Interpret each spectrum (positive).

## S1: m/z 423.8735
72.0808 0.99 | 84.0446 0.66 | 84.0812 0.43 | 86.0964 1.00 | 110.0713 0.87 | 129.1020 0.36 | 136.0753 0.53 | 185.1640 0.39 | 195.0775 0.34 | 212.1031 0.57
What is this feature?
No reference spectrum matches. No formula scored well. Low-mass fragments fit 129.1020 C6H13N2O+, 110.0713 C5H8N3+, 86.0964 C5H12N+, 84.0812 C5H10N+, 84.0446 C4H6NO+, 72.0808 C4H10N+. Commonly read as 110.0713 (histidine immonium), 86.0964 (leucine or isoleucine immonium), 84.0812 (lysine or pipecolate immonium), though other structures fit. The spectrum may be mixed. RT 326 s. Energy setting: 32.

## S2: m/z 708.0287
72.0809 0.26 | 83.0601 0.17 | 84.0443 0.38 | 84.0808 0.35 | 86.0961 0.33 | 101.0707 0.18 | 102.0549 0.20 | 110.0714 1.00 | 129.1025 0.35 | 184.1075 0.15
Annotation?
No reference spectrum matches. No formula scored well. Low-mass fragments fit 129.1025 C6H13N2O+, 110.0714 C5H8N3+, 102.0549 C4H8NO2+, 101.0707 C4H9N2O+, 86.0961 C5H12N+, 84.0808 C5H10N+, 84.0443 C4H6NO+, 83.0601 C4H7N2+, 72.0809 C4H10N+. Commonly read as 110.0714 (histidine immonium), 86.0961 (leucine or isoleucine immonium), 84.0808 (lysine or pipecolate immonium), though other structures fit. RT 327 s. Energy setting: 32.

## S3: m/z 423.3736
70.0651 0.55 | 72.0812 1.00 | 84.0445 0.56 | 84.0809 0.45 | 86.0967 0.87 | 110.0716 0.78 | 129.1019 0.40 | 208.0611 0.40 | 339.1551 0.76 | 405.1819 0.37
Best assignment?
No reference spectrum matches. No formula scored well. Low-mass fragments fit 110.0716 C5H8N3+, 86.0967 C5H12N+, 84.0809 C5H10N+, 84.0445 C4H6NO+, 72.0812 C4H10N+, 70.0651 C4H8N+. Commonly read as 110.0716 (histidine immonium), 86.0967 (leucine or isoleucine immonium), 84.0809 (lysine or pipecolate immonium), though other structures fit. The spectrum may be mixed. RT 327 s. Energy setting: 32.

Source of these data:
Organism: Homo sapiens
MS platform: Thermo Q Exactive HF-X Orbitrap
Clinical group: normal semen quality
Birth outcome: Not-live birth
Material: seminal plasma
Sample: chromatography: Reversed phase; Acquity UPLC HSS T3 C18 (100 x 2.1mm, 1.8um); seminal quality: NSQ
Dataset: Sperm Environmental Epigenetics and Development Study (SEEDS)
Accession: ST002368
